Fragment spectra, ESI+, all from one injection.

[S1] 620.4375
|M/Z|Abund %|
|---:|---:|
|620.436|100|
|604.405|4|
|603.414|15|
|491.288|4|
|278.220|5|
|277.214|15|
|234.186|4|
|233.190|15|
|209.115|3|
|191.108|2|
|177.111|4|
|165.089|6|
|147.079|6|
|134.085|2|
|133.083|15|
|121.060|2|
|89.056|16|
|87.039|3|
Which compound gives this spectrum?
The ion is C32H62NO10+. Class: Benzene and substituted derivatives. Retention 10.2 min.
Peaks:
- 620.436 = C32H62NO10+ (precursor)
- 604.405 = C31H58NO10+ (CH4 lost)
- 603.414 = C32H59O10+ (NH3 lost)
- 491.288 = C24H43O10+
- 277.214 = C18H29O2+
- 234.186 = C15H24NO+
- 209.115 = C12H17O3+
- 177.111 = C8H17O4+
- 147.079 = C10H11O+

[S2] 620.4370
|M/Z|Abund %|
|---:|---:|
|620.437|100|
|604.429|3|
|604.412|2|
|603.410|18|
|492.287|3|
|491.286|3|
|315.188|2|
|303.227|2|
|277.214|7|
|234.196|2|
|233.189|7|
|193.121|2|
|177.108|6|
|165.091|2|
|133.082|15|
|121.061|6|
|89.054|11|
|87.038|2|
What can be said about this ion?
Best ion formula, uncertain: C32H62NO10+. Retention 10.2 min.

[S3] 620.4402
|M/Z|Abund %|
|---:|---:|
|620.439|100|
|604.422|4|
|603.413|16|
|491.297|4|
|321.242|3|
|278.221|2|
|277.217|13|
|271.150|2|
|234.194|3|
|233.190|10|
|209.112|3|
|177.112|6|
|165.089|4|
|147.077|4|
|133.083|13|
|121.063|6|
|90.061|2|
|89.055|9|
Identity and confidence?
[M+NH4]+ of C32H58O10; a weak lead is CCCCCCCCc1ccc(OCCOCCOCCOCCOCCOCCOCCOCCOCCO)cc1 or something close to it. This scan alone may not settle the call. Retention 10.2 min.
Peaks:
- 620.439 = C32H62NO10+ (precursor)
- 603.413 = C32H59O10+ (NH3 lost)
- 321.242 = C20H33O3+
- 277.217 = C18H29O2+
- 177.112 = C8H17O4+
- 165.089 = C10H13O2+
Structure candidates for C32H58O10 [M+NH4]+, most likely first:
- CCCCCCCCc1ccc(OCCOCCOCCOCCOCCOCCOCCOCCOCCO)cc1, p=27%
- Igepal CA, CC(C)(C)CC(C)(C)c1ccc(OCCOCCOCCOCCOCCOCCOCCOCCOCCO)cc1, p=21%
- something else, p=52%

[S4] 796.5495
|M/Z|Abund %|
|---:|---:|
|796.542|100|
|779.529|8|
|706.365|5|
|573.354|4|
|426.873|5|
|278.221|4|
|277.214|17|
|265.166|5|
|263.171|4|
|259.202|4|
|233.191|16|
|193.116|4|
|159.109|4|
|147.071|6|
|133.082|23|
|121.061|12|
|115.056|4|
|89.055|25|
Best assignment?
Best ion formula, uncertain: C40H78NO14+. This scan alone may not settle the call. Retention 10.0 min.

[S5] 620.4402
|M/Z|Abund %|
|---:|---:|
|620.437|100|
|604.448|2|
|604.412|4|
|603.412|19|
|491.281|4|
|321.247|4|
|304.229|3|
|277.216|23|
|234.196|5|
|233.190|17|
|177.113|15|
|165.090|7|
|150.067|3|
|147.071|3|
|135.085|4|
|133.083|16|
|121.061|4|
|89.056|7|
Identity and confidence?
[M+NH4]+ of C32H58O10; best candidate, uncertain: Igepal CA, CC(C)(C)CC(C)(C)c1ccc(OCCOCCOCCOCCOCCOCCOCCOCCOCCO)cc1. Class: Benzene and substituted derivatives. Retention 10.1 min.
Peaks:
- 620.437 = C32H62NO10+ (precursor)
- 603.412 = C32H59O10+ (NH3 lost)
- 491.281 = C24H43O10+
- 277.216 = C18H29O2+
- 177.113 = C8H17O4+
- 165.090 = C10H13O2+
Structure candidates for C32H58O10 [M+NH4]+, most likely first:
- Igepal CA, CC(C)(C)CC(C)(C)c1ccc(OCCOCCOCCOCCOCCOCCOCCOCCOCCO)cc1, p=55%
- CCCCCCCCc1ccc(OCCOCCOCCOCCOCCOCCOCCOCCOCCO)cc1, p=13%
- something else, p=32%

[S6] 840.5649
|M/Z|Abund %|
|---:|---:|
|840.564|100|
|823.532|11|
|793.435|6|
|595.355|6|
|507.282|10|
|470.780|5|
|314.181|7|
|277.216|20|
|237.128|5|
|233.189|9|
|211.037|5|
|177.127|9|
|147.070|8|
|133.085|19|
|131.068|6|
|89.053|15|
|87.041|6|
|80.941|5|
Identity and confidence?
Best ion formula, uncertain: C42H82NO15+. The call may need more than this one scan. Retention 10.2 min.
Peaks:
- 840.564 = C42H82NO15+ (precursor)
- 823.532 = C42H79O15+ (NH3 lost)
- 507.282 = C24H43O11+
- 314.181 = C12H28NO8+
- 277.216 = C18H29O2+
- 237.128 = C17H17O+
- 211.037 = C13H7O3+
- 177.127 = C12H17O+

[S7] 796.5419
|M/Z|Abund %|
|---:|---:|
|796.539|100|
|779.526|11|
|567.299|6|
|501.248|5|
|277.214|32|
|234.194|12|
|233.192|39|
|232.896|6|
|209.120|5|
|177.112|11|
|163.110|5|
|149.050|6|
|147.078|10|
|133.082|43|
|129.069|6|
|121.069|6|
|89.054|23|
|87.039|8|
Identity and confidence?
Best ion formula, uncertain: C40H78NO14+. This scan alone may not settle the call. Retention 10.1 min.

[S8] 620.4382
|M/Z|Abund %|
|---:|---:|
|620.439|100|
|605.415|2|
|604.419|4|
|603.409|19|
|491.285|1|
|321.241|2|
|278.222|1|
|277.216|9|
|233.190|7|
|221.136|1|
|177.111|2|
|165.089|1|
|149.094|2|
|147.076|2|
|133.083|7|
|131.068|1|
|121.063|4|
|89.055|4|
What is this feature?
[M+NH4]+ of C32H58O10; best candidate, uncertain: Igepal CA, CC(C)(C)CC(C)(C)c1ccc(OCCOCCOCCOCCOCCOCCOCCOCCOCCO)cc1. Class: Benzene and substituted derivatives. Retention 10.3 min.
Peaks:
- 620.439 = C32H62NO10+ (precursor)
- 603.409 = C32H59O10+ (NH3 lost)
- 491.285 = C24H43O10+
- 321.241 = C20H33O3+
- 277.216 = C18H29O2+
- 221.136 = C10H21O5+
- 177.111 = C8H17O4+
- 165.089 = C10H13O2+
- 149.094 = C10H13O+
Structure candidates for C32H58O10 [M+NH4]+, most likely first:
- Igepal CA, CC(C)(C)CC(C)(C)c1ccc(OCCOCCOCCOCCOCCOCCOCCOCCOCCO)cc1, p=59%
- CCCCCCCCc1ccc(OCCOCCOCCOCCOCCOCCOCCOCCOCCO)cc1, p=13%
- something else, p=28%

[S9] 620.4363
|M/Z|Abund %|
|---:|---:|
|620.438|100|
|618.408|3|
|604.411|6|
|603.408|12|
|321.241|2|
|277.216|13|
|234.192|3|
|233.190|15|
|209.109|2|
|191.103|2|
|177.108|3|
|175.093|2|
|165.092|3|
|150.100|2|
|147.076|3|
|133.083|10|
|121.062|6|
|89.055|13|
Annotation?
The ion is C32H62NO10+. This scan alone may not settle the call. Retention 10.1 min.

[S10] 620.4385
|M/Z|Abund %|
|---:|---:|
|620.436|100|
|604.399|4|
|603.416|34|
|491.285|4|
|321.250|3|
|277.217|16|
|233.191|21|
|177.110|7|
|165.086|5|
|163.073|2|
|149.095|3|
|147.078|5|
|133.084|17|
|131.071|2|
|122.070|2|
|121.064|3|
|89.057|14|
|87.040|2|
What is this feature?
The ion is C32H62NO10+. Retention 10.0 min.

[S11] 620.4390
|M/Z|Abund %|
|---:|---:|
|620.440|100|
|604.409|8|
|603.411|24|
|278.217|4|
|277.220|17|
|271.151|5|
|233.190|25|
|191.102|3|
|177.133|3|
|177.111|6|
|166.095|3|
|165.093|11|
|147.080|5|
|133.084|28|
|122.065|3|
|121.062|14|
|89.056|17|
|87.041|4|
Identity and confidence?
Best ion formula, uncertain: C32H62NO10+. This scan alone may not settle the call. Retention 10.3 min.

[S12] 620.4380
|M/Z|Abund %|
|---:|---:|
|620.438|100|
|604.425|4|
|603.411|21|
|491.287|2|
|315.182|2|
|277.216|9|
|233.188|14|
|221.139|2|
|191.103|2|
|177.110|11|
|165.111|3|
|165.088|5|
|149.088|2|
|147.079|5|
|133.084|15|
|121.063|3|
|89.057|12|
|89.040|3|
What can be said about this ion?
C32H62NO10+; most likely C32H58O10 as [M+NH4]+. No structure assigned. Class: Phenol ethers. Retention 10.1 min.
Peaks:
- 620.438 = C32H62NO10+ (precursor)
- 603.411 = C32H59O10+ (NH3 lost)
- 491.287 = C24H43O10+
- 277.216 = C18H29O2+
- 221.139 = C10H21O5+
- 177.110 = C8H17O4+
- 165.111 = C7H17O4+
- 147.079 = C10H11O+
Structure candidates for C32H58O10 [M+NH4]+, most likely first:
- CCCCCCCCc1ccc(OCCOCCOCCOCCOCCOCCOCCOCCOCCO)cc1, p=43%
- CC(C)CCCCCc1ccc(OCCOCCOCCOCCOCCOCCOCCOCCOCCO)cc1, p=9%
- something else, p=48%

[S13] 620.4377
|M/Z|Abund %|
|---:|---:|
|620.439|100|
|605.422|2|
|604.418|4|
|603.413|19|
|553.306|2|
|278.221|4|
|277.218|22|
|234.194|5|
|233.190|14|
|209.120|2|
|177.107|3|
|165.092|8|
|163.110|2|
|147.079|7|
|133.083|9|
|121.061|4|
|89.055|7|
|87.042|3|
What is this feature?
[M+NH4]+ of C32H58O10; best candidate, uncertain: Igepal CA, CC(C)(C)CC(C)(C)c1ccc(OCCOCCOCCOCCOCCOCCOCCOCCOCCO)cc1. Class: Benzene and substituted derivatives. Retention 10.1 min.
Peaks:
- 620.439 = C32H62NO10+ (precursor)
- 603.413 = C32H59O10+ (NH3 lost)
- 277.218 = C18H29O2+
- 163.110 = C11H15O+
- 147.079 = C10H11O+
Structure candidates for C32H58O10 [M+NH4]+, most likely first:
- Igepal CA, CC(C)(C)CC(C)(C)c1ccc(OCCOCCOCCOCCOCCOCCOCCOCCOCCO)cc1, p=56%
- CCCCCCCCc1ccc(OCCOCCOCCOCCOCCOCCOCCOCCOCCO)cc1, p=13%
- something else, p=31%

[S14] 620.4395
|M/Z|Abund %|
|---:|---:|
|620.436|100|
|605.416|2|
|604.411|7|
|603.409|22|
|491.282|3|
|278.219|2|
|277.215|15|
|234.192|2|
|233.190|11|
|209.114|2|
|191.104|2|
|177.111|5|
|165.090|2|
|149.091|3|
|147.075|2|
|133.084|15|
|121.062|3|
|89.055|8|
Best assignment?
[M+NH4]+ of C32H58O10; best candidate, uncertain: Igepal CA, CC(C)(C)CC(C)(C)c1ccc(OCCOCCOCCOCCOCCOCCOCCOCCOCCO)cc1. Class: Benzene and substituted derivatives. Retention 10.3 min.
Peaks:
- 620.436 = C32H62NO10+ (precursor)
- 603.409 = C32H59O10+ (NH3 lost)
- 491.282 = C24H43O10+
- 277.215 = C18H29O2+
- 191.104 = C12H15O2+
- 177.111 = C8H17O4+
- 165.090 = C10H13O2+
Structure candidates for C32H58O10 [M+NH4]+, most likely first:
- Igepal CA, CC(C)(C)CC(C)(C)c1ccc(OCCOCCOCCOCCOCCOCCOCCOCCOCCO)cc1, p=58%
- CCCCCCCCc1ccc(OCCOCCOCCOCCOCCOCCOCCOCCOCCO)cc1, p=13%
- something else, p=29%

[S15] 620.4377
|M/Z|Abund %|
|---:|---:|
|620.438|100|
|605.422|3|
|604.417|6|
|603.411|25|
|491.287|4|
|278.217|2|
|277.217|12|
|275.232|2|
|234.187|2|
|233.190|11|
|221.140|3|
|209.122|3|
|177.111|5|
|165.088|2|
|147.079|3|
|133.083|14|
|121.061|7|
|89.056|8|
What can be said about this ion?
[M+NH4]+ of C32H58O10; best candidate, uncertain: Igepal CA, CC(C)(C)CC(C)(C)c1ccc(OCCOCCOCCOCCOCCOCCOCCOCCOCCO)cc1. Class: Benzene and substituted derivatives. Retention 10.3 min.
Peaks:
- 620.438 = C32H62NO10+ (precursor)
- 603.411 = C32H59O10+ (NH3 lost)
- 491.287 = C24H43O10+
- 277.217 = C18H29O2+
- 177.111 = C8H17O4+
- 147.079 = C10H11O+
Structure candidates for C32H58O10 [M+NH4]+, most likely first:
- Igepal CA, CC(C)(C)CC(C)(C)c1ccc(OCCOCCOCCOCCOCCOCCOCCOCCOCCO)cc1, p=58%
- CCCCCCCCc1ccc(OCCOCCOCCOCCOCCOCCOCCOCCOCCO)cc1, p=13%
- something else, p=29%

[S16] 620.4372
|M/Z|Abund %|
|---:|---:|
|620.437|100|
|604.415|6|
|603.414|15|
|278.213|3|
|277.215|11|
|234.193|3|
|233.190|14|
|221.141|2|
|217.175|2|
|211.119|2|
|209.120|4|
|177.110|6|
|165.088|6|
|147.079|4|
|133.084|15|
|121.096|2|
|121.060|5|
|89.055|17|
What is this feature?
The ion is C32H62NO10+. Class: Benzene and substituted derivatives. Retention 10.2 min.
Peaks:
- 620.437 = C32H62NO10+ (precursor)
- 278.213 = C17H28NO2+
- 277.215 = C18H29O2+
- 147.079 = C10H11O+

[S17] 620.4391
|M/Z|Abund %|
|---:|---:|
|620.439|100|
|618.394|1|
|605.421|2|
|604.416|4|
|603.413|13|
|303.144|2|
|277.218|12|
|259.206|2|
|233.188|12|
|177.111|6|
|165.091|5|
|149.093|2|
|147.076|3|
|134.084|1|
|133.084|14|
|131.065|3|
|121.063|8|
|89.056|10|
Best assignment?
[M+NH4]+ of C32H58O10; best candidate, uncertain: Igepal CA, CC(C)(C)CC(C)(C)c1ccc(OCCOCCOCCOCCOCCOCCOCCOCCOCCO)cc1. Class: Benzene and substituted derivatives. Retention 10.2 min.
Peaks:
- 620.439 = C32H62NO10+ (precursor)
- 603.413 = C32H59O10+ (NH3 lost)
- 303.144 = C14H23O7+
- 277.218 = C18H29O2+
- 259.206 = C18H27O+
- 177.111 = C8H17O4+
- 165.091 = C10H13O2+
- 121.063 = C8H9O+
Structure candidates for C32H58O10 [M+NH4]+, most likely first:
- Igepal CA, CC(C)(C)CC(C)(C)c1ccc(OCCOCCOCCOCCOCCOCCOCCOCCOCCO)cc1, p=55%
- CCCCCCCCc1ccc(OCCOCCOCCOCCOCCOCCOCCOCCOCCO)cc1, p=13%
- something else, p=32%

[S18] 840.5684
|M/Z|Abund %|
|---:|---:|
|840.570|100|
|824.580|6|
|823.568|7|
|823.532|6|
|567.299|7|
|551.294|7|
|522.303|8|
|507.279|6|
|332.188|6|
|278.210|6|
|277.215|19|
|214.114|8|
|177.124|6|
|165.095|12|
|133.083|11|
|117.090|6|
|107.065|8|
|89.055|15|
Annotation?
Best ion formula, uncertain: C42H82NO15+. The call may need more than this one scan. Retention 10.2 min.

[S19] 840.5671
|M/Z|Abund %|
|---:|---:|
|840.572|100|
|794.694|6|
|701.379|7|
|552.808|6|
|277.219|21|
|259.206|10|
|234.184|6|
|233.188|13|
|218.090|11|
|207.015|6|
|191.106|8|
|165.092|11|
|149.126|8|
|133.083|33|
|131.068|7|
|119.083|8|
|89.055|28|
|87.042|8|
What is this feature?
Best ion formula, uncertain: C42H82NO15+. The call may need more than this one scan. Retention 10.2 min.

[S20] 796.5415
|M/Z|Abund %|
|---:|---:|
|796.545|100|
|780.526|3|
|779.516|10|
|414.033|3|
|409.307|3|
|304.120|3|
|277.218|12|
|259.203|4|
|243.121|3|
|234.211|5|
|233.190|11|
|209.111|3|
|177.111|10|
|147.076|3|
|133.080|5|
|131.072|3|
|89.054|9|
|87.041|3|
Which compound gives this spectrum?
Best ion formula, uncertain: C40H78NO14+. This scan alone may not settle the call. Retention 10.1 min.
Peaks:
- 796.545 = C40H78NO14+ (precursor)
- 779.516 = C40H75O14+ (NH3 lost)
- 409.307 = C28H41O2+
- 304.120 = C9H22NO10+
- 277.218 = C18H29O2+
- 259.203 = C18H27O+
- 243.121 = C12H19O5+
- 177.111 = C8H17O4+
Structure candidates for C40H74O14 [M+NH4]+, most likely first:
- CCCCCCCCc1ccc(OCCOCCOCCOCCOCCOCCOCCOCCOCCOCCOCCOCCOCCO)cc1, p=7%
- Triton X-100.13, CC(C)(C)CC(C)(C)c1ccc(OCCOCCOCCOCCOCCOCCOCCOCCOCCOCCOCCOCCOCCO)cc1, p=5%
- something else, p=88%

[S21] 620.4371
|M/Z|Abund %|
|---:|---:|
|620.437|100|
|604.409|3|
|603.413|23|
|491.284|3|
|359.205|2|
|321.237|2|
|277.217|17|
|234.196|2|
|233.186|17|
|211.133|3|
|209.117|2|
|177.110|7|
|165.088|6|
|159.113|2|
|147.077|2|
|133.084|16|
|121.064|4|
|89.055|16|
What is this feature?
[M+NH4]+ of C32H58O10; best candidate, uncertain: Igepal CA, CC(C)(C)CC(C)(C)c1ccc(OCCOCCOCCOCCOCCOCCOCCOCCOCCO)cc1. Class: Benzene and substituted derivatives. Retention 10.2 min.
Peaks:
- 620.437 = C32H62NO10+ (precursor)
- 604.409 = C31H58NO10+ (CH4 lost)
- 603.413 = C32H59O10+ (NH3 lost)
- 491.284 = C24H43O10+
- 359.205 = C18H31O7+
- 277.217 = C18H29O2+
- 211.133 = C12H19O3+
- 209.117 = C12H17O3+
- 177.110 = C8H17O4+
- 121.064 = C8H9O+
Structure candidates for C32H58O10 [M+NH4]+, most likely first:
- Igepal CA, CC(C)(C)CC(C)(C)c1ccc(OCCOCCOCCOCCOCCOCCOCCOCCOCCO)cc1, p=57%
- CCCCCCCCc1ccc(OCCOCCOCCOCCOCCOCCOCCOCCOCCO)cc1, p=13%
- something else, p=30%

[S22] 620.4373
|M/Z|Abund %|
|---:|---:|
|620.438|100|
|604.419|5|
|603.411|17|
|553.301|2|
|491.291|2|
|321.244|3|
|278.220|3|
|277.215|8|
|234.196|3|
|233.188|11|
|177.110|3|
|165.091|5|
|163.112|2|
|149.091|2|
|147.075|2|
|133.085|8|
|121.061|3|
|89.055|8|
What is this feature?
[M+NH4]+ of C32H58O10; best candidate, uncertain: Igepal CA, CC(C)(C)CC(C)(C)c1ccc(OCCOCCOCCOCCOCCOCCOCCOCCOCCO)cc1. Class: Benzene and substituted derivatives. Retention 10.1 min.
Peaks:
- 620.438 = C32H62NO10+ (precursor)
- 603.411 = C32H59O10+ (NH3 lost)
- 277.215 = C18H29O2+
- 177.110 = C8H17O4+
- 165.091 = C10H13O2+
- 163.112 = C11H15O+
Structure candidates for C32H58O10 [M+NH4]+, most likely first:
- Igepal CA, CC(C)(C)CC(C)(C)c1ccc(OCCOCCOCCOCCOCCOCCOCCOCCOCCO)cc1, p=57%
- CCCCCCCCc1ccc(OCCOCCOCCOCCOCCOCCOCCOCCOCCO)cc1, p=13%
- something else, p=30%

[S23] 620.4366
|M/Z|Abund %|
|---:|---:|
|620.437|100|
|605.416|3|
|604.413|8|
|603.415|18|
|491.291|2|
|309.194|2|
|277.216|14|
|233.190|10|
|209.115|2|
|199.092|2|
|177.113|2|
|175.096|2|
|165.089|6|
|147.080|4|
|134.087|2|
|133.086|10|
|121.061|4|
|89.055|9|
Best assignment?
The ion is C32H62NO10+. Class: Benzene and substituted derivatives. Retention 10.2 min.
Peaks:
- 620.437 = C32H62NO10+ (precursor)
- 277.216 = C18H29O2+
- 209.115 = C12H17O3+
- 177.113 = C8H17O4+
- 175.096 = C8H15O4+
- 165.089 = C10H13O2+
- 147.080 = C10H11O+

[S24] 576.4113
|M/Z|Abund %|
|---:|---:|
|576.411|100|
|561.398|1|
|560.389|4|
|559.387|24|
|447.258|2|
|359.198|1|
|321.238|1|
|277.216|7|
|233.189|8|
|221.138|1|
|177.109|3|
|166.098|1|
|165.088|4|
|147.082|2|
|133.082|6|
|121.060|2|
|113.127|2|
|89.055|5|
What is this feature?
Likely Anapoe-X-114, CC(C)(C)CC(C)(C)c1ccc(OCCOCCOCCOCCOCCOCCOCCOCCO)cc1 (C30H54O9, [M+NH4]+). Class: Benzene and substituted derivatives. Retention 10.3 min.
Peaks:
- 576.411 = C30H58NO9+ (precursor)
- 559.387 = C30H55O9+ (NH3 lost)
- 447.258 = C22H39O9+ (*c1ccc(OCCOCCOCCOCCOCCOCCOCCOCCO)cc1)
- 277.216 = C18H29O2+ (*CCOCCOc1ccc(C(C)(C)CC(C)(C)C)cc1)
- 221.138 = C10H21O5+ (*CCOCCOCCOCCOCCO)
Structure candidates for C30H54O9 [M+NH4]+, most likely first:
- Anapoe-X-114, CC(C)(C)CC(C)(C)c1ccc(OCCOCCOCCOCCOCCOCCOCCOCCO)cc1, p=73%
- CCCCCCCCc1ccc(OCCOCCOCCOCCOCCOCCOCCOCCO)cc1, p=4%
- something else, p=23%

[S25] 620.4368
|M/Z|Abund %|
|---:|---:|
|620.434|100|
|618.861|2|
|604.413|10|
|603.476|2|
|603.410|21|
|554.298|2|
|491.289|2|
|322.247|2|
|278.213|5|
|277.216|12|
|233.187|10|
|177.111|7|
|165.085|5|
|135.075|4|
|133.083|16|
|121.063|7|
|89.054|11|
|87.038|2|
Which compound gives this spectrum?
Best ion formula, uncertain: C32H62NO10+. Retention 10.2 min.
Peaks:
- 620.434 = C32H62NO10+ (precursor)
- 603.410 = C32H59O10+ (NH3 lost)
- 278.213 = C17H28NO2+
- 277.216 = C18H29O2+
- 177.111 = C8H17O4+

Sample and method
Source: Citrus sinensis
Acquired on: maXis 4G
This injection: material: leaf; extract: ethanol (100%)
Study: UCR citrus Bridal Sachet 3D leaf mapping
Tags: citrus, orange, HLB, greening, leaf
